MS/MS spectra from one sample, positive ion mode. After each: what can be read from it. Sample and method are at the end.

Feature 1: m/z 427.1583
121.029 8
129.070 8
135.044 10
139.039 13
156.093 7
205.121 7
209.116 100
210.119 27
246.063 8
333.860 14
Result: The ion is C20H27O10+. This scan alone may not settle the call. Estimated probability 0.92. Observed at 425 s. Collision energy 15.

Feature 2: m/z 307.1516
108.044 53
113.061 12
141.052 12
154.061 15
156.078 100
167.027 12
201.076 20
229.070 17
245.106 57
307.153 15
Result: By mass alone: 113.061 C6H9O2+. Observed at 710 s. Collision energy 15.

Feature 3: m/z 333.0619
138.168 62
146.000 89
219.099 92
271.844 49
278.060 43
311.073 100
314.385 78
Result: The ion is C12H14N4NaO4S+. This ion alone may not settle the call. Some main peaks are unassigned, so the spectrum may be mixed. Observed at 509 s. Collision energy 15.

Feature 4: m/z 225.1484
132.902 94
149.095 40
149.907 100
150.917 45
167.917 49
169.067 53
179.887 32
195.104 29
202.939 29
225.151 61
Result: Best ion formula, uncertain: C13H21O3+. This spectrum alone may not be enough to confirm it. Some main peaks are unassigned, so the spectrum may be mixed. Observed at 26 s. Collision energy 15.

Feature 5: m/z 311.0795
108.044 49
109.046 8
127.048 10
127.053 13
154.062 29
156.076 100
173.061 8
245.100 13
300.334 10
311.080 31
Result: [M+H]+ of C12H14N4O4S; best candidate, uncertain: Sulfadimethoxine, COc1cc(NS(=O)(=O)c2ccc(N)cc2)nc(OC)n1. Likely class: Benzene and substituted derivatives. Estimated probability 0.61. Observed at 614 s. Collision energy 15.
Chance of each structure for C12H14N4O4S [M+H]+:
- Sulfadimethoxine, COc1cc(NS(=O)(=O)c2ccc(N)cc2)nc(OC)n1: 0.61
- sulphamoprine, COc1cc(OC)nc(NS(=O)(=O)c2ccc(N)cc2)n1: 0.11
- Sulfadoxine, COc1ncnc(NS(=O)(=O)c2ccc(N)cc2)c1OC: 0.07
- not listed: 0.21

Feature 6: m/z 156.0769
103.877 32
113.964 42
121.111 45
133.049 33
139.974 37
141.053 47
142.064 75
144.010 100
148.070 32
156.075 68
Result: Best ion formula, uncertain: C6H10N3O2+. This scan alone may not settle the call. Some main peaks are unassigned, so the spectrum may be mixed. Observed at 720 s. Collision energy 15.

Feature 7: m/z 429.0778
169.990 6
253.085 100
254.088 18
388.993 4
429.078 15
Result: Ranked ion formulas (unconfirmed): C17H21N2O7S2+, score 0.08. Observed at 261 s. Collision energy 15.

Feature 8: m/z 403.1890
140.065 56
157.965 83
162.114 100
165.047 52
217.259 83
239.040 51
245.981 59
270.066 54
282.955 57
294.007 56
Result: Best ion formula, uncertain: C21H32KO5+. This ion alone may not settle the call. Some main peaks are unassigned, so the spectrum may be mixed. Observed at 339 s. Collision energy 15.

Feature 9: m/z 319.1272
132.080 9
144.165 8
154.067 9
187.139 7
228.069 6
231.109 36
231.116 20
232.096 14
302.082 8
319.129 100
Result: The ion is C14H20N2NaO5+. This scan alone may not settle the call. Observed at 162 s. Collision energy 15.

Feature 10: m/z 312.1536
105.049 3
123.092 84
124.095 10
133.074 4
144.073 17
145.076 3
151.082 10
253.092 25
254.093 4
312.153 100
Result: By mass alone: 123.092 C7H11N2+. Ranked ion formulas (unconfirmed): C18H22N3S+, score 0.54. Observed at 361 s. Collision energy 15.

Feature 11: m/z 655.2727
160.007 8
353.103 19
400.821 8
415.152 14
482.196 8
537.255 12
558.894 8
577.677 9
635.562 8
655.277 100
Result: Ranked ion formulas (unconfirmed): C28H48O15P+, score 0.30. Observed at 428 s. Collision energy 15.

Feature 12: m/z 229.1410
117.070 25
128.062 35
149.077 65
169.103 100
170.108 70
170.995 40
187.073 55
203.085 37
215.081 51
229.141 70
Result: Not annotated. Observed at 409 s. Collision energy 15.

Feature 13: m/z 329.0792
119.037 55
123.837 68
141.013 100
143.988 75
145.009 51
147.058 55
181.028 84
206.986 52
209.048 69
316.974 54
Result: Ranked ion formulas (unconfirmed): C13H17N2O6S+, score 0.20. Observed at 379 s. Collision energy 15.

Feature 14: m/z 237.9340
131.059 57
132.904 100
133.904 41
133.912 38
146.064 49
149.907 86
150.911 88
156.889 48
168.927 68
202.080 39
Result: Unassigned. Observed at 18 s. Collision energy 15.

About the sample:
MS platform: Waters SYNAPT G2-S
